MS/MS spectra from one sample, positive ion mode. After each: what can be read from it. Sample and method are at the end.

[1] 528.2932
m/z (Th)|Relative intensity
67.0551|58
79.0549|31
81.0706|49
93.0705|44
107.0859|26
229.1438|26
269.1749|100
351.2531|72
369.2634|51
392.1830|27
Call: Fragments with one fitting formula: 107.0859 C8H11+, 93.0705 C7H9+, 81.0706 C6H9+, 79.0549 C6H7+. Formula: undetermined. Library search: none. CE 27.5.

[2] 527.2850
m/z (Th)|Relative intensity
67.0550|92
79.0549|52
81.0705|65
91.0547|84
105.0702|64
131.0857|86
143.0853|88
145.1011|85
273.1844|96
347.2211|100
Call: Composition C27H43O10+; not identified further. Estimated probability 0.96. CE 27.5.
Peak formulas, by exact mass: 145.1011: C11H13+; 143.0853: C11H11+; 131.0857: C10H11+; 105.0702: C8H9+; 91.0547: C7H7+; 81.0705: C6H9+; 79.0549: C6H7+; 67.0550: C5H7+

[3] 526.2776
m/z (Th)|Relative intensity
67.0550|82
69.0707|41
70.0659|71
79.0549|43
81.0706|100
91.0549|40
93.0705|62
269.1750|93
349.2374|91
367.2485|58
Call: Fragments with one fitting formula: 93.0705 C7H9+, 91.0549 C7H7+, 81.0706 C6H9+, 79.0549 C6H7+. Possible markers: 91.0549 (benzyl or tropylium). Formula: undetermined. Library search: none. CE 27.5.

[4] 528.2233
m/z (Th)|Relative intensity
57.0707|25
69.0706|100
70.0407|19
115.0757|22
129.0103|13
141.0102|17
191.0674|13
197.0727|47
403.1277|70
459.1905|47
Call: Fragments with one fitting formula: 115.0757 C6H11O2+. Formula: undetermined. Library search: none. CE 27.5.

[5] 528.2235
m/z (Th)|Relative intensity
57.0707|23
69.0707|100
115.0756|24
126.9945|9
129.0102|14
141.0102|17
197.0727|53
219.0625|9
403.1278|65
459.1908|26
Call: Fragments with one fitting formula: 115.0756 C6H11O2+. Formula: undetermined. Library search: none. CE 27.5.

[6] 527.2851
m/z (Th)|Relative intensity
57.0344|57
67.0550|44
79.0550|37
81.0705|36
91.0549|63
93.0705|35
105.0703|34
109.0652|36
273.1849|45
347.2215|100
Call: Fragments with one fitting formula: 109.0652 C7H9O+, 105.0703 C8H9+, 93.0705 C7H9+, 91.0549 C7H7+, 81.0705 C6H9+. Possible markers: 91.0549 (benzyl or tropylium). Formula: undetermined. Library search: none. CE 27.5.

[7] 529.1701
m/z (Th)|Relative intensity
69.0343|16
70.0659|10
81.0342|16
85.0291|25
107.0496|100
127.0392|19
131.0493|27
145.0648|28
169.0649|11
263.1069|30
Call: Fragments with one fitting formula: 145.0648 C10H9O+, 127.0392 C6H7O3+, 107.0496 C7H7O+, 85.0291 C4H5O2+, 81.0342 C5H5O+. Formula: undetermined. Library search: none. CE 27.5.

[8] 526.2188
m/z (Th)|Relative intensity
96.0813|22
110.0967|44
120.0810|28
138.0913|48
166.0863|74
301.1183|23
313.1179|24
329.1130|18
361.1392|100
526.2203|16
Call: Likely formula C27H31N3O8 ([M+H]+, ion C27H32N3O8+). Estimated probability 0.79. CE 27.5.
Peak formulas, by exact mass: 526.2203: C27H32N3O8+ (precursor); 301.1183: C16H17N2O4+; 166.0863: C9H12NO2+; 138.0913: C8H12NO+; 120.0810: C8H10N+; 110.0967: C7H12N+; 96.0813: C6H10N+

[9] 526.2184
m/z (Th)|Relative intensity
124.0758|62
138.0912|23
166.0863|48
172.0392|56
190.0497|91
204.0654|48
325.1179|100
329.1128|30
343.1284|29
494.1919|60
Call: Likely formula C27H31N3O8 ([M+H]+, ion C27H32N3O8+). Estimated probability 0.78. CE 27.5.
Peak formulas, by exact mass: 204.0654: C11H10NO3+; 190.0497: C10H8NO3+; 172.0392: C10H6NO2+; 166.0863: C9H12NO2+; 138.0912: C8H12NO+; 124.0758: C7H10NO+

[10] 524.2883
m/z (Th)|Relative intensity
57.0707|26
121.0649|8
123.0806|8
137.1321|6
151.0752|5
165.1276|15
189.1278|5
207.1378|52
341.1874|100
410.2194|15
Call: Fragments with one fitting formula: 165.1276 C11H17O+, 123.0806 C8H11O+, 121.0649 C8H9O+. Formula: undetermined. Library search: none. CE 27.5.

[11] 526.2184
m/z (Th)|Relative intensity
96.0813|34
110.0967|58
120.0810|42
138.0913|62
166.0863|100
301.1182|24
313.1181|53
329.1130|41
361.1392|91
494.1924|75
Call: Likely formula C27H31N3O8 ([M+H]+, ion C27H32N3O8+). Estimated probability 0.80. CE 27.5.
Peak formulas, by exact mass: 494.1924: C26H28N3O7+ (loss of CH4O); 301.1182: C16H17N2O4+; 166.0863: C9H12NO2+; 138.0913: C8H12NO+; 120.0810: C8H10N+; 110.0967: C7H12N+; 96.0813: C6H10N+

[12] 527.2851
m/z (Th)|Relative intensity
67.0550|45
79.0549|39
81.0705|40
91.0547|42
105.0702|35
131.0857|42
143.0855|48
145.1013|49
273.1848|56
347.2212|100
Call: Composition C27H43O10+; not identified further. Estimated probability 0.96. CE 27.5.
Peak formulas, by exact mass: 273.1848: C18H25O2+; 145.1013: C11H13+; 143.0855: C11H11+; 131.0857: C10H11+; 105.0702: C8H9+; 91.0547: C7H7+; 81.0705: C6H9+; 79.0549: C6H7+; 67.0550: C5H7+

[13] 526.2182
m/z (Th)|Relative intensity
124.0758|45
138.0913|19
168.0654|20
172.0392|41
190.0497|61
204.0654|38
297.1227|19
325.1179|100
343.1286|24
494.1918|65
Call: Likely formula C27H31N3O8 ([M+H]+, ion C27H32N3O8+). Estimated probability 0.79. CE 27.5.
Peak formulas, by exact mass: 204.0654: C11H10NO3+; 190.0497: C10H8NO3+; 172.0392: C10H6NO2+; 168.0654: C8H10NO3+; 138.0913: C8H12NO+; 124.0758: C7H10NO+

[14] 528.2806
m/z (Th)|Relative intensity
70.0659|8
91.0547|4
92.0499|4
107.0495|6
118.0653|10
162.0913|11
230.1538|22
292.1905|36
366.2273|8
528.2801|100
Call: Best ion formula, uncertain: C26H42NO10+. Estimated probability 0.77. CE 27.5.
Peak formulas, by exact mass: 528.2801: C26H42NO10+ (precursor); 230.1538: C15H20NO+; 162.0913: C10H12NO+; 118.0653: C8H8N+; 107.0495: C7H7O+; 92.0499: C6H6N+; 91.0547: C7H7+; 70.0659: C4H8N+

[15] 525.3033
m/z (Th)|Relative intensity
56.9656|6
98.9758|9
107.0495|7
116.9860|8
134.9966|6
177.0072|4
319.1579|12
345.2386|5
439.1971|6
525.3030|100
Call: Fragments with one fitting formula: 107.0495 C7H7O+. Formula: undetermined. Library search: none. CE 27.5.

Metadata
Source given for the study: Cucurbita moschata
Acquired on: Q Exactive
Dataset: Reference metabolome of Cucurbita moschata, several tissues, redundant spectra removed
